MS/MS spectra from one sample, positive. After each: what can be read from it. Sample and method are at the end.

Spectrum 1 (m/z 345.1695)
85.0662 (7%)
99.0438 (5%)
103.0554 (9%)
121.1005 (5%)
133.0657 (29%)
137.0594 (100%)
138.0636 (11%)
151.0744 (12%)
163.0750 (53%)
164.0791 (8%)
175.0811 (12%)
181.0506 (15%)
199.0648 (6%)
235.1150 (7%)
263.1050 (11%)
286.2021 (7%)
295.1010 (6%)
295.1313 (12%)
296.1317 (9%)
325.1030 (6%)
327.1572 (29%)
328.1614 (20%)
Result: Tentatively Secoisolariciresinol, COc1cc(CC(CO)C(CO)Cc2ccc(O)c(OC)c2)ccc1O (C20H26O6, [M+H-H2O]+). (p = 0.56). RT 3.0 min.
Candidates, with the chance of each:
  Secoisolariciresinol, COc1cc(CC(CO)C(CO)Cc2ccc(O)c(OC)c2)ccc1O as [M+H-H2O]+ 0.56
  3,4-Divanillyltetrahydrofuran, COc1cc(CC2COCC2Cc2ccc(O)c(OC)c2)ccc1O as [M+H]+ 0.20
  other 0.24
Annotated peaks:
  327.1572 C20H23O4+
  295.1313 C19H19O3+
  263.1050 C18H15O2+
  181.0506 C9H9O4+
  163.0750 C10H11O2+
  151.0744 C9H11O2+
  137.0594 C8H9O2+
  133.0657 C9H9O+
  121.1005 C9H13+
  103.0554 C8H7+
  99.0438 C5H7O2+
  85.0662 C5H9O+

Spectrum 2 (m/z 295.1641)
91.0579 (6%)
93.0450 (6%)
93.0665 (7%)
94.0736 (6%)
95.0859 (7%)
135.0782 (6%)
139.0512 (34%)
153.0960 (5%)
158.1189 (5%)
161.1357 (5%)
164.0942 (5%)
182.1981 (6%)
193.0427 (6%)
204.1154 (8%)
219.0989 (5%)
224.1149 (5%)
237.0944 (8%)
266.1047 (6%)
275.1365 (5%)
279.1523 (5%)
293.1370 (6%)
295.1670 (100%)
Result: The ion is C15H23N2O4+. A better scan would help confirm this. RT 2.9 min.

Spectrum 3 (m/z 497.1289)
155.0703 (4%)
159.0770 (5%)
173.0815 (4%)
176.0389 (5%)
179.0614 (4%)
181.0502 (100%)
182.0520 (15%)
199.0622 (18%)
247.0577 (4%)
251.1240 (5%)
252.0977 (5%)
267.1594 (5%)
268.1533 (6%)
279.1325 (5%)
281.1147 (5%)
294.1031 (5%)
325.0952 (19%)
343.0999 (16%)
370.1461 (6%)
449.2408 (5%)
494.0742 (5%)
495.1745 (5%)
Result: C22H25O13+; most likely C22H24O13 as [M+H]+. No structure assigned. (p = 0.73). RT 3.0 min.
Candidates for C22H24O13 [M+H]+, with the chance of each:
  COc1cc(C(=O)OCC2OC(Oc3ccc(O)c(C(=O)O)c3)C(O)C(O)C2O)cc(OC)c1O 0.07
  COc1cc(C(=O)OCC2OC(Oc3cc(C(=O)O)ccc3O)C(O)C(O)C2O)cc(OC)c1O 0.04
  other 0.89
Annotated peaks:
  343.0999 C15H19O9+
  325.0952 C15H17O8+
  281.1147 C18H17O3+
  247.0577 C13H11O5+
  199.0622 C9H11O5+
  181.0502 C9H9O4+
  173.0815 C8H13O4+
  155.0703 C8H11O3+

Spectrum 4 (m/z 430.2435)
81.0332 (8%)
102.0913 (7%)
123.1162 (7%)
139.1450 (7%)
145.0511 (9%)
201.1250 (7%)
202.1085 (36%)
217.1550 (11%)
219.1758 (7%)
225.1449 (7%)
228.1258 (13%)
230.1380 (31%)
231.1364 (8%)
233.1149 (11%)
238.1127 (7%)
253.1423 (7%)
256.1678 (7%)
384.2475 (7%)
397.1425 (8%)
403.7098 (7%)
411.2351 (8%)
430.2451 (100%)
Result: Tentatively COC(=O)CCC(=O)OCCN1C(C)(C)CC(OC(=O)CCC(=O)OC)CC1(C)C (C21H35NO8, [M+H]+). A better scan would help confirm this. (p = 0.56). RT 2.9 min.
Candidates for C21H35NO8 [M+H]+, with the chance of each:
  COC(=O)CCC(=O)OCCN1C(C)(C)CC(OC(=O)CCC(=O)OC)CC1(C)C 0.56
  other 0.44
Annotated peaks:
  430.2451 C21H36NO8+ precursor
  253.1423 C14H21O4+
  233.1149 C14H17O3+
  231.1364 C15H19O2+
  230.1380 C11H20NO4+
  228.1258 C11H18NO4+
  219.1758 C15H23O+
  202.1085 C9H16NO4+
  145.0511 C6H9O4+
  123.1162 C9H15+
  102.0913 C5H12NO+
  81.0332 C5H5O+

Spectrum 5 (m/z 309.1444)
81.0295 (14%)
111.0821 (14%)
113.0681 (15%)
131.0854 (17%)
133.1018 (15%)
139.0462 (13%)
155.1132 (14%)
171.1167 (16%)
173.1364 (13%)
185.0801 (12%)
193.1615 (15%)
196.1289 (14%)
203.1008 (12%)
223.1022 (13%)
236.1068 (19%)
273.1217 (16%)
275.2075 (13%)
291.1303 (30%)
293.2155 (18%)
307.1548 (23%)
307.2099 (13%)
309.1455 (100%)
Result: Best ion formula, uncertain: C15H21N2O5+. A better scan would help confirm this. RT 3.0 min.

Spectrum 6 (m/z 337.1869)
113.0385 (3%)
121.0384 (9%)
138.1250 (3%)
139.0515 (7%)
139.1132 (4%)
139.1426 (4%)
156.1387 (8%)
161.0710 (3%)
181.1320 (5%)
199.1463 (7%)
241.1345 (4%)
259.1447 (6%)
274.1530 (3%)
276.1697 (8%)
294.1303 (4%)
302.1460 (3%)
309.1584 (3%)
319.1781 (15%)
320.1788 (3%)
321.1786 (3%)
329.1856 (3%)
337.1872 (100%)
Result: Tentative formulas, best first: C16H25N4O4+, score 0.38. Neutral losses: H2O to 319.1781, C2H4 to 309.1584. RT 3.1 min.

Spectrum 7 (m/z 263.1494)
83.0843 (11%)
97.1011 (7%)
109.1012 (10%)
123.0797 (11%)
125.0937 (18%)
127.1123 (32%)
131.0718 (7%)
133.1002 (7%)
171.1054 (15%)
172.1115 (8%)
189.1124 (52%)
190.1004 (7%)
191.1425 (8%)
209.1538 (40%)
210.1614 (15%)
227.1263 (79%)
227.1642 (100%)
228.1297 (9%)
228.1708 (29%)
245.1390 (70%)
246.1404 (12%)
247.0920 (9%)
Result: The ion is C12H23O6+. (p = 1.00). RT 2.9 min.
Annotated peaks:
  245.1390 C12H21O5+
  227.1263 C12H19O4+
  189.1124 C9H17O4+
  133.1002 C10H13+
  131.0718 C6H11O3+
  127.1123 C8H15O+
  123.0797 C8H11O+
  109.1012 C8H13+
  97.1011 C7H13+
  83.0843 C6H11+

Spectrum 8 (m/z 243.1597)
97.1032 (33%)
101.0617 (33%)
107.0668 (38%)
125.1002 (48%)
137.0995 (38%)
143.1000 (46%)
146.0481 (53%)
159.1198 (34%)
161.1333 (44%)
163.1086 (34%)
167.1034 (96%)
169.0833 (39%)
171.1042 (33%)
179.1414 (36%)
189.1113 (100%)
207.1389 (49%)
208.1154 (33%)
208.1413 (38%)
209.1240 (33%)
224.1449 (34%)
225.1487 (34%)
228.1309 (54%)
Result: Best ion formula, uncertain: C13H23O4+. A better scan would help confirm this. Much of the strong signal is not assigned to this ion. RT 2.9 min.

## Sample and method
Sample origin: Homo sapiens
Acquired on: maXis
Method: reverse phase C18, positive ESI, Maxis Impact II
Clinical group: healthy
Material: skin swab, upper back
Time: Week 11
Data set: Lululemon clothes study
